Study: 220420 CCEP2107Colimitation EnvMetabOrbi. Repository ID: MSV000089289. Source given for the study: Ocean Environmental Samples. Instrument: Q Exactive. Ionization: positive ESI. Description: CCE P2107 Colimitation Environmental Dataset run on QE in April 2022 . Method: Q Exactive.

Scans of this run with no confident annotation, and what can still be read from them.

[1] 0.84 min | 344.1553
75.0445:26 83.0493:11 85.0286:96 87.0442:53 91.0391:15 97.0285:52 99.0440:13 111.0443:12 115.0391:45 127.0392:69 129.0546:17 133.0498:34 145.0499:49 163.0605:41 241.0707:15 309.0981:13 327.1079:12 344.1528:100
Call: By mass alone: 163.0605 C6H11O5+, 133.0498 C5H9O4+, 129.0546 C6H9O3+, 127.0392 C6H7O3+, 115.0391 C5H7O3+, 111.0443 C6H7O2+, 99.0440 C5H7O2+, 97.0285 C5H5O2+, 91.0391 C3H7O3+, 87.0442 C4H7O2+, 85.0286 C4H5O2+, 83.0493 C5H7O+, 75.0445 C3H7O2+.

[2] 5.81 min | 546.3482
87.0442:39[C4H7O2+] 89.0598:49[C4H9O2+] 95.0493:6[C6H7O+] 99.0441:40[C5H7O2+] 103.0391:6[C4H7O3+] 109.0650:5[C7H9O+] 115.0755:93[C6H11O2+] 117.0547:81[C5H9O3+] 123.0806:6[C8H11O+] 127.0755:18[C7H11O2+] 131.0704:18[C6H11O3+] 133.0860:34[C6H13O3+] 137.0599:5[C8H9O2+] 141.0911:100[C8H13O2+] 161.0810:7[C7H13O4+] 167.0707:7[C9H11O3+] 177.1123:8[C8H17O4+] 182.1541:13[C11H20NO+]
Call: Ion C24H52NO12+, likely [M+NH4]+ of C24H48O12; structure open. A better scan would help confirm this.

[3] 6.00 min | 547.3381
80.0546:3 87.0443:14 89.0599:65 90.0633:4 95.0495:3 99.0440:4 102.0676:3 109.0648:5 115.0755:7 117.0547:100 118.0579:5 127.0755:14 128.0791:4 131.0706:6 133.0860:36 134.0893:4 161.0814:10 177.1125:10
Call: By mass alone: 161.0814 C7H13O4+, 133.0860 C6H13O3+, 131.0706 C6H11O3+, 127.0755 C7H11O2+, 117.0547 C5H9O3+, 115.0755 C6H11O2+, 89.0599 C4H9O2+, 87.0443 C4H7O2+.

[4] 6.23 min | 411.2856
157.1040:2 161.0990:2 199.1120:3[C14H15O+] 227.1071:3 244.2061:3[C17H26N+] 245.1169:2 255.1031:3 255.1386:3 315.1242:3 315.1607:3 375.2641:7[C22H35N2O3+ (loss of 2 H2O)] 376.1461:4 376.1841:3 393.1474:2 393.2752:35[C22H37N2O4+ (loss of H2O)] 394.1475:3 394.1928:3 411.2852:100[C22H39N2O5+ precursor]
Call: Best ion formula, uncertain: C22H39N2O5+.

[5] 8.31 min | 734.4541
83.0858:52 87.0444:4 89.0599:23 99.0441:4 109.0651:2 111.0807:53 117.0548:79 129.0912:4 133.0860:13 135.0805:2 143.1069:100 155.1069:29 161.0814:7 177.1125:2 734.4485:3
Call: Tentative formulas, best first: C33H68NO16+ (100% of fragment height). Top candidate: [M+NH4]+ of C33H64O16. If C33H68NO16+: assigned ions: 161.0814 C7H13O4+, 155.1069 C9H15O2+, 143.1069 C8H15O2+, 133.0860 C6H13O3+, 129.0912 C7H13O2+, 117.0548 C5H9O3+, 111.0807 C7H11O+, 99.0441 C5H7O2+, 89.0599 C4H9O2+, 87.0444 C4H7O2+, 83.0858 C6H11+.

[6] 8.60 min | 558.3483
83.0858:14[C6H11+] 89.0598:15[C4H9O2+] 99.0442:10[C5H7O2+] 104.1070:9 105.0700:8[C8H9+] 109.0652:8[C7H9O+] 111.0806:16[C7H11O+] 116.0711:11 117.0548:100[C5H9O3+] 122.0967:11 133.0861:10[C6H13O3+] 143.1070:21[C8H15O2+] 151.0754:11[C9H11O2+] 155.1069:79[C9H15O2+] 161.0811:10[C7H13O4+] 182.1181:10[C10H16NO2+] 184.0732:10 192.1022:9[C11H14NO2+]
Call: Ion C25H52NO12+, likely [M+NH4]+ of C25H48O12; structure open. Class: Carboxylic acids and derivatives.

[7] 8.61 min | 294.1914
83.0857:16[C6H11+] 103.0391:12[C4H7O3+] 111.0806:13[C7H11O+] 117.0547:100[C5H9O3+] 135.0653:23[C5H11O4+] 143.1068:13[C8H15O2+] 155.1068:10[C9H15O2+] 171.1381:12[C10H19O2+] 217.1230:2 231.1385:5 259.1696:2 277.1411:3
Call: Ion C13H28NO6+, likely [M+NH4]+ of C13H24O6; structure open.

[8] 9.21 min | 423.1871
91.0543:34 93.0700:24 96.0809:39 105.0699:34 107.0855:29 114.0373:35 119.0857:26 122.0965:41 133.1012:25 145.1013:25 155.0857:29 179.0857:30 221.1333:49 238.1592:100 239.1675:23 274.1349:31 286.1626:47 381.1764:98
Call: Losses from the precursor: C2H2O to 381.1764. By mass alone: 155.0857 C12H11+, 145.1013 C11H13+, 133.1012 C10H13+, 122.0965 C8H12N+, 119.0857 C9H11+, 107.0855 C8H11+, 105.0699 C8H9+, 96.0809 C6H10N+, 93.0700 C7H9+, 91.0543 C7H7+.
